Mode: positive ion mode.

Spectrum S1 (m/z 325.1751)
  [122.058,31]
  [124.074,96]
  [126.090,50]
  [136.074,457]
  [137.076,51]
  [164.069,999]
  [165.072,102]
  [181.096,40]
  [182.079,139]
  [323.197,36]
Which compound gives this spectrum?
Tentative composition C16H25N2O5+. The call may need more than this one scan. Eluted at 2.9 min.
Annotated peaks: m/z 124.074 C7H10NO+; m/z 126.090 C7H12NO+; m/z 136.074 C8H10NO+; m/z 164.069 C9H10NO2+; m/z 182.079 C9H12NO3+

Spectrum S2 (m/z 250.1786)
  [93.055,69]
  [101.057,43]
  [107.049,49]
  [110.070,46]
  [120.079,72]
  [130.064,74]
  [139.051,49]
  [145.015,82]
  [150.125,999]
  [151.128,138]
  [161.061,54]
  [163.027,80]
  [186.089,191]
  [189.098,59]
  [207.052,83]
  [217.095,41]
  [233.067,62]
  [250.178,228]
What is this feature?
Ion C15H24NO2+, likely [M+H]+ of C15H23NO2; structure open. A better scan would help confirm this. Eluted at 2.9 min.
Annotated peaks: m/z 101.057 C5H9O2+; m/z 107.049 C7H7O+; m/z 130.064 C9H8N+; m/z 150.125 C10H16N+; m/z 250.178 C15H24NO2+ precursor

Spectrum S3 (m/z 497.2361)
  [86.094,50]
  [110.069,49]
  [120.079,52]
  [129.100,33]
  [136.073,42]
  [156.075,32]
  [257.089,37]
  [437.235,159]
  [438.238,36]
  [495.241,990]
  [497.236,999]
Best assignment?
Ion formula C20H42KO11+; adduct and structure open. This ion alone may not settle the call. Eluted at 2.9 min.

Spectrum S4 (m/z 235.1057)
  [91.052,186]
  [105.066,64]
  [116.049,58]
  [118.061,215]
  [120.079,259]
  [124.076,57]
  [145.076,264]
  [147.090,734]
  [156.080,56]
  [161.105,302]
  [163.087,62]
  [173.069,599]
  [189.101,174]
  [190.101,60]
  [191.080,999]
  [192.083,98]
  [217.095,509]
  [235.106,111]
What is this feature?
[M+H]+ of C12H14N2O3; best candidate, uncertain: 4-(2-hydroxyethyl)-6,7-dimethyl-1H-quinoxaline-2,3-dione, Cc1cc2[nH]c(=O)c(=O)n(CCO)c2cc1C. Eluted at 3.0 min.
Structure candidates for C12H14N2O3 [M+H]+, most likely first: 4-(2-hydroxyethyl)-6,7-dimethyl-1H-quinoxaline-2,3-dione, Cc1cc2[nH]c(=O)c(=O)n(CCO)c2cc1C: 0.58; not listed: 0.42
Annotated peaks: m/z 91.052 C7H7+; m/z 105.066 C3H9N2O2+; m/z 116.049 C8H6N+; m/z 124.076 C7H10NO+; m/z 145.076 C9H9N2+; m/z 147.090 C9H11N2+; m/z 156.080 C11H10N+; m/z 161.105 C10H13N2+; m/z 173.069 C10H9N2O+; m/z 189.101 C11H13N2O+; m/z 191.080 C10H11N2O2+; m/z 217.095 C12H13N2O2+; m/z 235.106 C12H15N2O3+ precursor

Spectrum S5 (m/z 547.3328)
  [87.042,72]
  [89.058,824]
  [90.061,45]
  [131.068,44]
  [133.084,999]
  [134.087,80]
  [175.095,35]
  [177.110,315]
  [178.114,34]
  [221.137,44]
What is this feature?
[M+H]+ of C24H50O13; best candidate, uncertain: dodecaethylene glycol, OCCOCCOCCOCCOCCOCCOCCOCCOCCOCCOCCOCCO. Likely class: Organooxygen compounds. Eluted at 3.0 min.
Structure candidates for C24H50O13 [M+H]+, most likely first: dodecaethylene glycol, OCCOCCOCCOCCOCCOCCOCCOCCOCCOCCOCCOCCO: 0.70; not listed: 0.30
Annotated peaks: m/z 87.042 C4H7O2+; m/z 89.058 C4H9O2+; m/z 131.068 C6H11O3+; m/z 133.084 C6H13O3+; m/z 177.110 C8H17O4+; m/z 221.137 C10H21O5+

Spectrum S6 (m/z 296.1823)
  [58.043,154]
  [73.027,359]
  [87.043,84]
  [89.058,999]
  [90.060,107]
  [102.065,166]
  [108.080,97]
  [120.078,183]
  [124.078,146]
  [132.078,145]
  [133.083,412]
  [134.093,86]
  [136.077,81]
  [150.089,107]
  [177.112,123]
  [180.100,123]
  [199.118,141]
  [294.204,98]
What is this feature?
Small ions: 89.058 C4H9O2+, 87.043 C4H7O2+, 73.027 C3H5O2+. Often a marker: 89.058 (polyethylene glycol unit); isomers are possible. Ranked ion formulas (unconfirmed): C16H26NO4+ 0.23. Eluted at 3.1 min.

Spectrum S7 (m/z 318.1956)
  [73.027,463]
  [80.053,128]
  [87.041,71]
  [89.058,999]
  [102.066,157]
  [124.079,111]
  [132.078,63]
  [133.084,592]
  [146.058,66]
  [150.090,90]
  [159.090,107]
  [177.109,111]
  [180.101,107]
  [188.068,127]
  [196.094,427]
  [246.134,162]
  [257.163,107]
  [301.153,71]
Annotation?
Small ions: 89.058 C4H9O2+, 73.027 C3H5O2+. Often a marker: 89.058 (polyethylene glycol unit); isomers are possible. Eluted at 3.1 min.

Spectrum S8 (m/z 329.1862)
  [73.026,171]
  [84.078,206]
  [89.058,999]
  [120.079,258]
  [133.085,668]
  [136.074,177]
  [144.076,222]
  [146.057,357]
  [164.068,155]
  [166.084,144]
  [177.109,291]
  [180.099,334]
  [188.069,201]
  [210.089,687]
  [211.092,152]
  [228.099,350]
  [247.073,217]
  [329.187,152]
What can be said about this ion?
Small ions: 89.058 C4H9O2+, 73.026 C3H5O2+. Often a marker: 89.058 (polyethylene glycol unit); isomers are possible. Eluted at 3.2 min.

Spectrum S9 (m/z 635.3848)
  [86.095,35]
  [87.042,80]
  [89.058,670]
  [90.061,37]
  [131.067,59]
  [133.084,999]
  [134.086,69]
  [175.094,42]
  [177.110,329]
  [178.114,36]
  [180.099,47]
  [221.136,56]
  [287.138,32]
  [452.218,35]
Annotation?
[M+H]+ of C28H58O15; best candidate, uncertain: HO-PEG14-OH, OCCOCCOCCOCCOCCOCCOCCOCCOCCOCCOCCOCCOCCOCCO. Likely class: Organooxygen compounds. Eluted at 3.2 min.
Structure candidates for C28H58O15 [M+H]+, most likely first: HO-PEG14-OH, OCCOCCOCCOCCOCCOCCOCCOCCOCCOCCOCCOCCOCCOCCO: 0.65; not listed: 0.35
Annotated peaks: m/z 87.042 C4H7O2+; m/z 89.058 C4H9O2+; m/z 133.084 C6H13O3+; m/z 175.094 C8H15O4+; m/z 177.110 C8H17O4+; m/z 221.136 C10H21O5+

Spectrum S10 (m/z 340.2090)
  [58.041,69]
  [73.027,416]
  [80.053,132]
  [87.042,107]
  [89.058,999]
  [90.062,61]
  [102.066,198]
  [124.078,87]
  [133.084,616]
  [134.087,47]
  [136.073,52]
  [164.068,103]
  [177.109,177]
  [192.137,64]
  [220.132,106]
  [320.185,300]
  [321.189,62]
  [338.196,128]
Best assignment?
Small ions: 89.058 C4H9O2+, 87.042 C4H7O2+, 73.027 C3H5O2+. Often a marker: 89.058 (polyethylene glycol unit); isomers are possible. Ranked ion formulas (unconfirmed): C18H30NO5+ 0.35. Eluted at 3.2 min.

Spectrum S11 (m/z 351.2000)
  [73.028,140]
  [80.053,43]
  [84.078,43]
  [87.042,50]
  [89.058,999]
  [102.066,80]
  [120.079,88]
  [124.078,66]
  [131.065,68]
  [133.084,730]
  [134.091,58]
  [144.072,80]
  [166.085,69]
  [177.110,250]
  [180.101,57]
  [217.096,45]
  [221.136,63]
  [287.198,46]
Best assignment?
Small ions: 89.058 C4H9O2+, 73.028 C3H5O2+. Often a marker: 89.058 (polyethylene glycol unit); isomers are possible. Eluted at 3.2 min.

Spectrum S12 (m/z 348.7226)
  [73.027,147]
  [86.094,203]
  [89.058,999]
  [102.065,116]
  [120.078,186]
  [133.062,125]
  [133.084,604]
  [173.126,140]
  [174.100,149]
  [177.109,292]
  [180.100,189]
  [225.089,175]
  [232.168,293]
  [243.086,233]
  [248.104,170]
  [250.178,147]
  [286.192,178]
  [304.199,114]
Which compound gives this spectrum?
Small ions: 89.058 C4H9O2+, 73.027 C3H5O2+. Often a marker: 89.058 (polyethylene glycol unit); isomers are possible. Eluted at 3.2 min.

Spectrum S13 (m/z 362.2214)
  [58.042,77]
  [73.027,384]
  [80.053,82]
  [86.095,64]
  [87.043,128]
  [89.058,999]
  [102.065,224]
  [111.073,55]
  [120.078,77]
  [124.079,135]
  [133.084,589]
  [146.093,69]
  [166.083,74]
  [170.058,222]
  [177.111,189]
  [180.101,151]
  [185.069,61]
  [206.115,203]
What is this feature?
Small ions: 89.058 C4H9O2+, 87.043 C4H7O2+, 86.095 C5H12N+, 73.027 C3H5O2+. Often a marker: 89.058 (polyethylene glycol unit); isomers are possible. Eluted at 3.2 min.

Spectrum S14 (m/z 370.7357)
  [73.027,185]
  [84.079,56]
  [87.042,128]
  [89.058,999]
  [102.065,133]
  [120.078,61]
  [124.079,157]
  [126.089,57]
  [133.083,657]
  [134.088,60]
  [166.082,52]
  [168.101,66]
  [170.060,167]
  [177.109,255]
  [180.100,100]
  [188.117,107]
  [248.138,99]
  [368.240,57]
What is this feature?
Small ions: 89.058 C4H9O2+, 87.042 C4H7O2+, 84.079 C5H10N+, 73.027 C3H5O2+. Often a marker: 89.058 (polyethylene glycol unit); isomers are possible. Eluted at 3.3 min.

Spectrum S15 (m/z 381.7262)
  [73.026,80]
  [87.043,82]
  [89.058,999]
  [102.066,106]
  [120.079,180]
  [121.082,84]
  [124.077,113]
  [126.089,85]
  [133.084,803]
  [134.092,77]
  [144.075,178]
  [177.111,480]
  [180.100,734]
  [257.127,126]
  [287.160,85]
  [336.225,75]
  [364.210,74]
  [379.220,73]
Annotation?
Small ions: 89.058 C4H9O2+, 87.043 C4H7O2+, 73.026 C3H5O2+. Often a marker: 89.058 (polyethylene glycol unit); isomers are possible. Eluted at 3.3 min.

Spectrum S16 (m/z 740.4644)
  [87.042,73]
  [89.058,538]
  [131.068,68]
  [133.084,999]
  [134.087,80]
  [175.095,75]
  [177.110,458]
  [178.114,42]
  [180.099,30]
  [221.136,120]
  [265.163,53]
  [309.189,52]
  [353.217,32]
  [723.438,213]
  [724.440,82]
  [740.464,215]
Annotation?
[M+NH4]+ of C32H66O17; best candidate, uncertain: HO-PEG16-OH, OCCOCCOCCOCCOCCOCCOCCOCCOCCOCCOCCOCCOCCOCCOCCOCCO. Likely class: Organooxygen compounds. Eluted at 3.3 min.
Structure candidates for C32H66O17 [M+NH4]+, most likely first: HO-PEG16-OH, OCCOCCOCCOCCOCCOCCOCCOCCOCCOCCOCCOCCOCCOCCOCCOCCO: 0.69; not listed: 0.31
Annotated peaks: m/z 87.042 C4H7O2+; m/z 89.058 C4H9O2+; m/z 131.068 C6H11O3+; m/z 133.084 C6H13O3+; m/z 175.095 C8H15O4+; m/z 177.110 C8H17O4+; m/z 221.136 C10H21O5+; m/z 265.163 C12H25O6+; m/z 309.189 C14H29O7+; m/z 740.464 C32H70NO17+ precursor

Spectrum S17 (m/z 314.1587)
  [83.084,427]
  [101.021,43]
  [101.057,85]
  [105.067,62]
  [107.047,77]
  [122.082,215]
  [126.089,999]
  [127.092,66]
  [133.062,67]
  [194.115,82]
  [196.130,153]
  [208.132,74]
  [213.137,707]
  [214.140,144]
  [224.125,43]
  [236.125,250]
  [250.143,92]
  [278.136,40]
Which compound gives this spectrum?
Tentative composition C15H24NO6+. Eluted at 3.3 min.
Annotated peaks: m/z 83.084 C6H11+; m/z 101.021 C4H5O3+; m/z 101.057 C5H9O2+; m/z 107.047 C7H7O+; m/z 126.089 C7H12NO+; m/z 133.062 C9H9O+; m/z 194.115 C11H16NO2+; m/z 196.130 C11H18NO2+; m/z 208.132 C12H18NO2+; m/z 224.125 C12H18NO3+; m/z 236.125 C13H18NO3+; m/z 250.143 C14H20NO3+; m/z 278.136 C15H20NO4+

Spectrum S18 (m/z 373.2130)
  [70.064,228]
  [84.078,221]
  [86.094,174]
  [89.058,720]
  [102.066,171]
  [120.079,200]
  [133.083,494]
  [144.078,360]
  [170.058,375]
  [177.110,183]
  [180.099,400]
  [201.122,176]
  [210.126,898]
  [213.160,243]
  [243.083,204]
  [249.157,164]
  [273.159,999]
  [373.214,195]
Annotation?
Small ions: 89.058 C4H9O2+, 84.078 C5H10N+, 70.064 C4H8N+. Often a marker: 89.058 (polyethylene glycol unit), 84.078 (lysine or pipecolate immonium), 70.064 (proline immonium); isomers are possible. Eluted at 3.3 min.

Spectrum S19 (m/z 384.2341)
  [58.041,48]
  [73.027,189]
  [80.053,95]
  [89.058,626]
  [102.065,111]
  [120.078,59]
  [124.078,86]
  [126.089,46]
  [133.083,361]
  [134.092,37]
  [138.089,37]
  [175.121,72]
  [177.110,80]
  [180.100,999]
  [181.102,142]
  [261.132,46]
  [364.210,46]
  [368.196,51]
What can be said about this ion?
Small ions: 89.058 C4H9O2+, 73.027 C3H5O2+. Often a marker: 89.058 (polyethylene glycol unit); isomers are possible. Eluted at 3.3 min.

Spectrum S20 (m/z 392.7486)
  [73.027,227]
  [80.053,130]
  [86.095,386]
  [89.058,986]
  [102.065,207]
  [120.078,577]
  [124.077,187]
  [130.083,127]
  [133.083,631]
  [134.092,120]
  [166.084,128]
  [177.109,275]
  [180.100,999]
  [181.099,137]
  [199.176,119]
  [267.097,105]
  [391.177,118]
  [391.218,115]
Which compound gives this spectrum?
Small ions: 89.058 C4H9O2+, 86.095 C5H12N+, 73.027 C3H5O2+. Often a marker: 89.058 (polyethylene glycol unit), 86.095 (leucine or isoleucine immonium); isomers are possible. Eluted at 3.3 min.

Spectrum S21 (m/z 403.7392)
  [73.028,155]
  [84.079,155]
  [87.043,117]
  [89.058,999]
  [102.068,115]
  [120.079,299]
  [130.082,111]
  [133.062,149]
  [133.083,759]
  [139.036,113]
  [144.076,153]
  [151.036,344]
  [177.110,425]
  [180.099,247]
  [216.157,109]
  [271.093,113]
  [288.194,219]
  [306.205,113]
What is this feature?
Small ions: 89.058 C4H9O2+, 87.043 C4H7O2+, 84.079 C5H10N+, 73.028 C3H5O2+. Often a marker: 89.058 (polyethylene glycol unit), 84.079 (lysine or pipecolate immonium); isomers are possible. Eluted at 3.3 min.

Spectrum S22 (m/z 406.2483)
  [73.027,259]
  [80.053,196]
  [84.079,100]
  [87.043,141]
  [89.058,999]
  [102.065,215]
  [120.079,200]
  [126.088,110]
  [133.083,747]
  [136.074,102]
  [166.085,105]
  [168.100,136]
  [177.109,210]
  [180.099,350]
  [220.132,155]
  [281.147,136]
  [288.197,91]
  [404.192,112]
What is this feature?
Small ions: 89.058 C4H9O2+, 87.043 C4H7O2+, 84.079 C5H10N+, 73.027 C3H5O2+. Often a marker: 89.058 (polyethylene glycol unit); isomers are possible. Eluted at 3.3 min.

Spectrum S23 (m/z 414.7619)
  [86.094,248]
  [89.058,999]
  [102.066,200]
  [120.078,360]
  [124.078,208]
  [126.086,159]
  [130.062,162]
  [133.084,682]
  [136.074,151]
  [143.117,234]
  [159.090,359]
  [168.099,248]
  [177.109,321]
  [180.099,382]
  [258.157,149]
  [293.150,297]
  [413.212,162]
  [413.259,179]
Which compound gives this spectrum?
Small ions: 89.058 C4H9O2+, 86.094 C5H12N+. Often a marker: 89.058 (polyethylene glycol unit), 86.094 (leucine or isoleucine immonium); isomers are possible. Eluted at 3.4 min.

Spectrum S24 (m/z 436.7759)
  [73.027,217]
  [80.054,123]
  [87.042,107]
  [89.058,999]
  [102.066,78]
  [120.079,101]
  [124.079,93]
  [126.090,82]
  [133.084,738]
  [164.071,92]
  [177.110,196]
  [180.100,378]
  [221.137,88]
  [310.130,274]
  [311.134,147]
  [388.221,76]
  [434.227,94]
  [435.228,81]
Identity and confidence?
Small ions: 89.058 C4H9O2+, 87.042 C4H7O2+, 73.027 C3H5O2+. Often a marker: 89.058 (polyethylene glycol unit); isomers are possible. Eluted at 3.4 min.

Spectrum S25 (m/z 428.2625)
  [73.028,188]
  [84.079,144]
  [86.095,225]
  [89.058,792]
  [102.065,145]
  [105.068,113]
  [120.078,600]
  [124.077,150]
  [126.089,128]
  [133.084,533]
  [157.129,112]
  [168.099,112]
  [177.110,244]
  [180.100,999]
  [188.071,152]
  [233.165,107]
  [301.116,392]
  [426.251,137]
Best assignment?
Tentative composition C22H38NO7+. The call may need more than this one scan. Eluted at 3.4 min.
Annotated peaks: m/z 73.028 C3H5O2+; m/z 89.058 C4H9O2+; m/z 105.068 C8H9+; m/z 133.084 C6H13O3+; m/z 168.099 C9H14NO2+; m/z 177.110 C8H17O4+; m/z 180.100 C10H14NO2+

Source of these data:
Source: Homo sapiens
Instrument: maXis
Material: homogenized human fecal material
Method: positive polarity, maXis Q-TOF
Study: NIST Human Fecal Material Standards Positive Polarity Q-TOF
Keywords: Fecal, Stool, Omnivore Fecal Material, Vegan Fecal Material
